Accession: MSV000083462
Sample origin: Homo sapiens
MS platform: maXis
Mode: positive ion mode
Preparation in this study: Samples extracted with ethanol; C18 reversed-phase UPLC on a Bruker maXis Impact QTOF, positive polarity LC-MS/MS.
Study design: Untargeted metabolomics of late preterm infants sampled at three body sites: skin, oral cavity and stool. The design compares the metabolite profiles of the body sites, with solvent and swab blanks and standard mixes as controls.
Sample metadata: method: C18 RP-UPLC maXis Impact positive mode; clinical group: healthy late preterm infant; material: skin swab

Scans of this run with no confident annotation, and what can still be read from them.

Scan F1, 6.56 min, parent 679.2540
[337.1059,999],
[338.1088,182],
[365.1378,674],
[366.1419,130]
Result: Ion formula probably C38H40NaO10+. Another ion of the same compound would help confirm this. Estimated probability 0.67.

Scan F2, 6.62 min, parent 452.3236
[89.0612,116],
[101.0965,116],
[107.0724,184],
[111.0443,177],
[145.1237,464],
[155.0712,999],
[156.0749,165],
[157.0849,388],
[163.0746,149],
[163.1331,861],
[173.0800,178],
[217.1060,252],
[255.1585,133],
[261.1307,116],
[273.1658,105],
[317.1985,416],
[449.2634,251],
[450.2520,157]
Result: [M+NH4]+ of C22H42O8, probably Bis[2-(2-butoxyethoxy)ethyl] hexandioate, CCCCOCCOCCOC(=O)CCCCC(=O)OCCOCCOCCCC. Estimated probability 0.71.
Ranked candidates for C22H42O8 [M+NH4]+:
  Bis[2-(2-butoxyethoxy)ethyl] hexandioate, CCCCOCCOCCOC(=O)CCCCC(=O)OCCOCCOCCCC: 0.71
  bis[2-[2-(2-methylpropoxy)ethoxy]ethyl] hexanedioate, CC(C)COCCOCCOC(=O)CCCCC(=O)OCCOCCOCC(C)C: 0.07
  bis[2-(2-butoxyethoxy)ethyl] 3-methylpentanedioate, CCCCOCCOCCOC(=O)CC(C)CC(=O)OCCOCCOCCCC: 0.03
  something else: 0.19
Assigned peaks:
  m/z 89.0612 C4H9O2+
  m/z 101.0965 C6H13O+ (piece *CCOCCCC)
  m/z 111.0443 C6H7O2+
  m/z 145.1237 C8H17O2+ (piece *CCOCCOCCCC)
  m/z 155.0712 C8H11O3+
  m/z 157.0849 C8H13O3+
  m/z 163.0746 C10H11O2+
  m/z 163.1331 C8H19O3+ (piece *OCCOCCOCCCC)
  m/z 173.0800 C8H13O4+
  m/z 217.1060 C10H17O5+

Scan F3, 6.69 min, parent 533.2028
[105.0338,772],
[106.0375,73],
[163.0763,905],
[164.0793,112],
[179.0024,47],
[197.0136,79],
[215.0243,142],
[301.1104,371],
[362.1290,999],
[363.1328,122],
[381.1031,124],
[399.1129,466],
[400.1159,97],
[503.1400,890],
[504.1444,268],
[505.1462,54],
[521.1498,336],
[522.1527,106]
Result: Ion formula probably C26H26FN8O4+. The call may need more than this one scan. Estimated probability 0.69.
Ranked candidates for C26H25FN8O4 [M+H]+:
  C#CCN(Cc1cc2c(=O)[nH]c(C)nc2cc1C)c1ccc(C(=O)NC(CCc2nn[nH]n2)C(=O)O)c(F)c1: 0.50
  something else: 0.50

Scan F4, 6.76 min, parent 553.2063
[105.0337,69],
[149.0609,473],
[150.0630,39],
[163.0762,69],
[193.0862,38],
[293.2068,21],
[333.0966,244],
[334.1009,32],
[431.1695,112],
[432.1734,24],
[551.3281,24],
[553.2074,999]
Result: C28H34NaO10+; most likely C28H34O10 as [M+Na]+. No structure assigned. Estimated probability 0.75.
Ranked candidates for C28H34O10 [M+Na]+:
  bis[2-(2-benzoyloxyethoxy)ethyl] hexanedioate, O=C(CCCCC(=O)OCCOCCOC(=O)c1ccccc1)OCCOCCOC(=O)c1ccccc1: 0.30
  something else: 0.70
Assigned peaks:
  m/z 105.0337 C7H5O+
  m/z 149.0609 C9H9O2+
  m/z 163.0762 C10H11O2+
  m/z 193.0862 C11H13O3+
  m/z 553.2074 precursor

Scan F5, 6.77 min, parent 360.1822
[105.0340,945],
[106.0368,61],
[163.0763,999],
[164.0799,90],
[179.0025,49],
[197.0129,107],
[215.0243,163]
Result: Tentatively Di(propylene glycol) dibenzoate, CC(COCC(C)OC(=O)c1ccccc1)OC(=O)c1ccccc1 (C20H22O5, [M+NH4]+). Class: Benzene and substituted derivatives. Estimated probability 0.62.
Ranked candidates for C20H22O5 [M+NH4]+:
  Di(propylene glycol) dibenzoate, CC(COCC(C)OC(=O)c1ccccc1)OC(=O)c1ccccc1: 0.62
  2-(2-benzoyloxypropoxy)propyl benzoate, CC(COC(=O)c1ccccc1)OCC(C)OC(=O)c1ccccc1: 0.14
  2-(1-benzoyloxypropan-2-yloxy)propyl benzoate, CC(COC(=O)c1ccccc1)OC(C)COC(=O)c1ccccc1: 0.06
  3-(3-benzoyloxypropoxy)propyl benzoate, O=C(OCCCOCCCOC(=O)c1ccccc1)c1ccccc1: 0.04
  something else: 0.14
Assigned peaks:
  m/z 105.0340 C7H5O+
  m/z 163.0763 C10H11O2+ (loss of C10H15NO3)

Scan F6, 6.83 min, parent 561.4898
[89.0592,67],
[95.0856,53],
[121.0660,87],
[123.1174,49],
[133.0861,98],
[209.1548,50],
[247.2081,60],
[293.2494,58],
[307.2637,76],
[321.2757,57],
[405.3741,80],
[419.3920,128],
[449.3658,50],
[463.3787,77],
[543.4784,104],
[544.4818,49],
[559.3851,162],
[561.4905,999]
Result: Ion formula probably C36H65O4+. Estimated probability 0.78.
Assigned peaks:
  m/z 95.0856 C7H11+
  m/z 121.0660 C8H9O+
  m/z 123.1174 C9H15+
  m/z 209.1548 C13H21O2+
  m/z 247.2081 C17H27O+
  m/z 293.2494 C19H33O2+
  m/z 307.2637 C20H35O2+
  m/z 321.2757 C21H37O2+
  m/z 405.3741 C27H49O2+ (loss of C9H16O2)
  m/z 419.3920 C28H51O2+ (loss of C8H14O2)
  m/z 449.3658 C28H49O4+ (loss of C8H16)
  m/z 463.3787 C29H51O4+ (loss of C7H14)
  m/z 543.4784 C36H63O3+ (loss of H2O)
  m/z 561.4905 precursor

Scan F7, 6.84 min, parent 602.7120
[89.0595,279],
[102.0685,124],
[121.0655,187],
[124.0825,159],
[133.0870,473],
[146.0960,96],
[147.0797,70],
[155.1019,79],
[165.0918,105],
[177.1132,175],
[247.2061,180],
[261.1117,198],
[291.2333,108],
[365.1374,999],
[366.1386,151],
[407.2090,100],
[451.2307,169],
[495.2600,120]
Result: Low-mass fragments fit 89.0595 C4H9O2+. Formula: undetermined. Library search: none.

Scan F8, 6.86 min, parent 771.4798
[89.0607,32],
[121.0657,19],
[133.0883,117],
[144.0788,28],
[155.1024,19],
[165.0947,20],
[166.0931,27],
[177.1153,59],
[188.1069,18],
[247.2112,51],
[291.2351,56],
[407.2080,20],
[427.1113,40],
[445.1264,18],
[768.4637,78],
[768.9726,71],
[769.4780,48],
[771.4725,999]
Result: Low-mass fragments fit 89.0607 C4H9O2+. Formula: undetermined. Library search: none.

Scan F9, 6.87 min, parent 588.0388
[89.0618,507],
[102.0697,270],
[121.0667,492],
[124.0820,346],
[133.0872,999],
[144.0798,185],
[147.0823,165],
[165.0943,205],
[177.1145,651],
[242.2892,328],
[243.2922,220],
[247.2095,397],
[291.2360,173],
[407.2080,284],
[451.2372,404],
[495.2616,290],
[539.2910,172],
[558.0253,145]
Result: Losses from the precursor: CH2O to 558.0253. Formula: undetermined. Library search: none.

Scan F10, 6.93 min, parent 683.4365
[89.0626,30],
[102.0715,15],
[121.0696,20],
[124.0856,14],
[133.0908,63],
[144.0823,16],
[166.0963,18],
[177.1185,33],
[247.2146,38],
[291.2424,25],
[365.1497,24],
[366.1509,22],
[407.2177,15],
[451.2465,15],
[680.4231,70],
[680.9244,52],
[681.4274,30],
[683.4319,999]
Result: Ion formula probably C35H64NaO11+. This scan alone may not settle the call.

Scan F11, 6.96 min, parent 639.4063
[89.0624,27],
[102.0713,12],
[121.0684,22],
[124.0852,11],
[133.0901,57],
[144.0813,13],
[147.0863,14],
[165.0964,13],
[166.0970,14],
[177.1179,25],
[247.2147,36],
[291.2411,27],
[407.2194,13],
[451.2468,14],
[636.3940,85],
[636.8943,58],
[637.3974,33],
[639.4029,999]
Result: Ion formula probably C33H60NaO10+. This scan alone may not settle the call.

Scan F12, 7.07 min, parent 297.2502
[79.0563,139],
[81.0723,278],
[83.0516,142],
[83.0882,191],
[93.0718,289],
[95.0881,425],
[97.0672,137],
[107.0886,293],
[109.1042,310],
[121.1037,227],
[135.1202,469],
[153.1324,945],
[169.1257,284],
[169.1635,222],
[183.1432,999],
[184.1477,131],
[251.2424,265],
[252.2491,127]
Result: Losses from the precursor: CH2O2 to 251.2424. Low-mass fragments fit 93.0718 C7H9+, 79.0563 C6H7+. Formula: undetermined. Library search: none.

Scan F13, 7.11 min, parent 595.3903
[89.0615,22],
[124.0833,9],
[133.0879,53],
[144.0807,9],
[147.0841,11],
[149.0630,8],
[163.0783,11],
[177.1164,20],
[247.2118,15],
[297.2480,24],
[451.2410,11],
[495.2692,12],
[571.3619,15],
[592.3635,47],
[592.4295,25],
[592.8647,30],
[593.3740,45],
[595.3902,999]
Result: Low-mass fragments fit 89.0615 C4H9O2+. Formula: undetermined. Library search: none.

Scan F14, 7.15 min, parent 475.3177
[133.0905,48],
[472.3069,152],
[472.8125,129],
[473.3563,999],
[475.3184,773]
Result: Ion formula probably C27H43N2O5+. The call may need more than this one scan. Some main peaks are unassigned, so the spectrum may be mixed.

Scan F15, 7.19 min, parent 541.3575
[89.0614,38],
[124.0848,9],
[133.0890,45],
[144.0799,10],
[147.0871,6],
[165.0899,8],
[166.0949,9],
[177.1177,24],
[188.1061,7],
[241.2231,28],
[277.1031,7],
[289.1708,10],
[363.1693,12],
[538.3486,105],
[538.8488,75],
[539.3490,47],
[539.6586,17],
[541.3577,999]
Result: Ion formula probably C26H53O11+. The call may need more than this one scan.

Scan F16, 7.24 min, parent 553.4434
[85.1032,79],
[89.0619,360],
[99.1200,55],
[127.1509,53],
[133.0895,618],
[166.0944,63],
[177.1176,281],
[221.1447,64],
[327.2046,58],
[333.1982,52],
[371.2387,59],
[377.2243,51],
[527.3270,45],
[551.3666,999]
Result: Ion formula probably C28H61N2O8+. Another ion of the same compound would help confirm this. Some main peaks are unassigned, so the spectrum may be mixed.

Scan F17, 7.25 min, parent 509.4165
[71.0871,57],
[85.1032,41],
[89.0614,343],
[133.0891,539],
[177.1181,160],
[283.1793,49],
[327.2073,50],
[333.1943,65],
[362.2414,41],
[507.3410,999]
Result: Low-mass fragments fit 89.0614 C4H9O2+, 71.0871 C5H11+. Formula: undetermined. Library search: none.

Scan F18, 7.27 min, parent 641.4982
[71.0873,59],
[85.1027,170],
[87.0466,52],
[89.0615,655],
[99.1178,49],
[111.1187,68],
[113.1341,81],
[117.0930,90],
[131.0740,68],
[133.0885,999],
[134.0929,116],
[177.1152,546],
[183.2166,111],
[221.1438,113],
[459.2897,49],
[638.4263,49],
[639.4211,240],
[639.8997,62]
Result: Low-mass fragments fit 117.0930 C6H13O2+, 113.1341 C8H17+, 111.1187 C8H15+, 89.0615 C4H9O2+, 85.1027 C6H13+, 71.0873 C5H11+. Formula: undetermined. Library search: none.

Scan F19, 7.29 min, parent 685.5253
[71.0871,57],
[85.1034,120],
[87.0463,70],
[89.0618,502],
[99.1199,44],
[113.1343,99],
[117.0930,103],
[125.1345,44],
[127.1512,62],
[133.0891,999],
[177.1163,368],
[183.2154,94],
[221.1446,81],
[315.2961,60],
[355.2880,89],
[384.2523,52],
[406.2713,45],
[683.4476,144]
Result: Low-mass fragments fit 117.0930 C6H13O2+, 113.1343 C8H17+, 71.0871 C5H11+. Formula: undetermined. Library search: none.

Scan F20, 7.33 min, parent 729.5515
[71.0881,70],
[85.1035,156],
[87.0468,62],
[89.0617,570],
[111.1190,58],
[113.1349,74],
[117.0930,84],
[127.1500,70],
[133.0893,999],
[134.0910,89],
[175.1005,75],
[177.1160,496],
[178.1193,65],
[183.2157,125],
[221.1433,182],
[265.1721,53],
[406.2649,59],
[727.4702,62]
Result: Low-mass fragments fit 127.1500 C9H19+, 117.0930 C6H13O2+, 89.0617 C4H9O2+. Formula: undetermined. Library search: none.

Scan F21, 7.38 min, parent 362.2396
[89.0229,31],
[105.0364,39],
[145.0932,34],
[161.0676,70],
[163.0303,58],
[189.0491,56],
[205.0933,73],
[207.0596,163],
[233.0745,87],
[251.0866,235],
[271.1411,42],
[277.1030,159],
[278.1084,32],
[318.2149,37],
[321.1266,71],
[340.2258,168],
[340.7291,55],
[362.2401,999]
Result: Likely calcium adduct ion: CaC17H39N2OCl+. Estimated probability 0.65.

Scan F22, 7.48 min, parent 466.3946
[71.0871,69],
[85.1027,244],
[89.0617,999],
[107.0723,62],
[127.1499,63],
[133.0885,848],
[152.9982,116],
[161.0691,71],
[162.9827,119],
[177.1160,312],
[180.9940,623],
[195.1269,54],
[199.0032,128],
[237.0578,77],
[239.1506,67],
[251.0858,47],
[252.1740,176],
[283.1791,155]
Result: Low-mass fragments fit 127.1499 C9H19+, 89.0617 C4H9O2+, 85.1027 C6H13+, 71.0871 C5H11+. Formula: undetermined. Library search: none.

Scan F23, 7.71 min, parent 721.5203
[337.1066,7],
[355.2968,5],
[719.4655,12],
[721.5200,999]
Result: Ion formula probably C40H74NaO9+. Another ion of the same compound would help confirm this.

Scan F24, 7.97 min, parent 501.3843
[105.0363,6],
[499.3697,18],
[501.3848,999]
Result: Ion formula probably C34H49N2O+.

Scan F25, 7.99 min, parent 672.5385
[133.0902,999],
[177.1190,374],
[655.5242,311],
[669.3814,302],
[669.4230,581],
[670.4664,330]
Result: Ion formula probably C38H74NO8+. This scan alone may not settle the call.
